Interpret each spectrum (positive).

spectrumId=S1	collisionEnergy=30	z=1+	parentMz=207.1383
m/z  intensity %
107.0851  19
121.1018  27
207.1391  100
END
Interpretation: The ion is C13H19O2+. A better scan would help confirm this. RT 15.1 min.
Structure candidates for C13H18O2 [M+H]+, most likely first: 0.08 CC1=CC2=CCC(C)(C)C2(O)CC(=O)C1; 0.05 2,2,4-trimethyl-3-[(E)-3-oxobut-1-enyl]cyclohex-3-en-1-one, CC(=O)C=CC1=C(C)CCC(=O)C1(C)C; 0.04 2-oxo-4-(2,6,6-trimethylcyclohexen-1-yl)but-3-enal, CC1=C(C=CC(=O)C=O)C(C)(C)CCC1; 0.83 not listed

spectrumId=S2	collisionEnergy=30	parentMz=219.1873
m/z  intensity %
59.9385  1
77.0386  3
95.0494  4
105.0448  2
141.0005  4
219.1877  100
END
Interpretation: Fragments with one fitting formula: 105.0448 C6H5N2+, 77.0386 C6H5+. RT 15.1 min.

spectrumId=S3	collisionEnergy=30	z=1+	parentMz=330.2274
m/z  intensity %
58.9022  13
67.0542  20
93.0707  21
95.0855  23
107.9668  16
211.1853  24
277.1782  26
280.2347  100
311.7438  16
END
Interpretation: Fragments: 95.0855 C7H11+, 93.0707 C7H9+, 67.0542 C5H7+. Best ion formula, uncertain: C17H32NO5+. Some main peaks are unassigned, so the spectrum may be mixed. The spectrum may be mixed. RT 15.1 min.

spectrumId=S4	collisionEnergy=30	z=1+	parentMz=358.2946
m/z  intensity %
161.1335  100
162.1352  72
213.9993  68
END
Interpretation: Best ion formula, uncertain: C20H40NO4+. A better scan would help confirm this. RT 15.1 min.

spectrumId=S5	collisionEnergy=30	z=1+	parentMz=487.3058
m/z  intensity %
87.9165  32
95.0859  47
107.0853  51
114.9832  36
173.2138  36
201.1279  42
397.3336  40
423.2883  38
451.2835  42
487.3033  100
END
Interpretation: Peaks explained: 451.2835 C29H39O4+, 201.1279 C14H17O+, 107.0853 C8H11+, 95.0859 C7H11+. Best ion formula, uncertain: C29H43O6+. RT 15.1 min.
Structure candidates for C29H42O6 [M+H]+, most likely first: 0.14 C=C(CCC(C)C1CCC2C3C(=O)CC4C(C)C(O)CCC4(C)C3C(=O)C(=O)C12C)C(C)C(=O)O; 0.06 CC1CCC23CCC4(C)C5(C)CC(O)C6C(C)C(O)C(=O)CC6(C)C5C5OC5C4(OC2=O)C3C1C; 0.80 not listed

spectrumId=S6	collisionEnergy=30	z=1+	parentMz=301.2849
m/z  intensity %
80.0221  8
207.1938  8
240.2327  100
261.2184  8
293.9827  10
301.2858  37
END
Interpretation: Likely formula C17H36N2O2 ([M+H]+, ion C17H37N2O2+). RT 15.2 min.
Structure candidates for C17H36N2O2 [M+H]+, most likely first: 0.48 lauramidopropyl dimethylamine oxide, CCCCCCCCCCCC(=O)NCCC[N+](C)(C)[O-]; 0.04 N-[2-(2-hydroxyethylamino)ethyl]tridecanamide, CCCCCCCCCCCCC(=O)NCCNCCO; 0.48 not listed

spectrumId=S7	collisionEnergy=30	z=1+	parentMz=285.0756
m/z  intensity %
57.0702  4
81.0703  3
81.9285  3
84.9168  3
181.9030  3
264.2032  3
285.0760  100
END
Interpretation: The ion is C16H13O5+. A better scan would help confirm this. RT 15.2 min.

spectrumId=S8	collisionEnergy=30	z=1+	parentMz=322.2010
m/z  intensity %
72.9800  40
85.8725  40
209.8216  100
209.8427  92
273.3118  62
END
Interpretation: Best ion formula, uncertain: C18H28NO4+. Some main peaks are unassigned, so the spectrum may be mixed. RT 15.2 min.

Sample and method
Mass spectrometer: Thermo Q Exactive Orbitrap
Study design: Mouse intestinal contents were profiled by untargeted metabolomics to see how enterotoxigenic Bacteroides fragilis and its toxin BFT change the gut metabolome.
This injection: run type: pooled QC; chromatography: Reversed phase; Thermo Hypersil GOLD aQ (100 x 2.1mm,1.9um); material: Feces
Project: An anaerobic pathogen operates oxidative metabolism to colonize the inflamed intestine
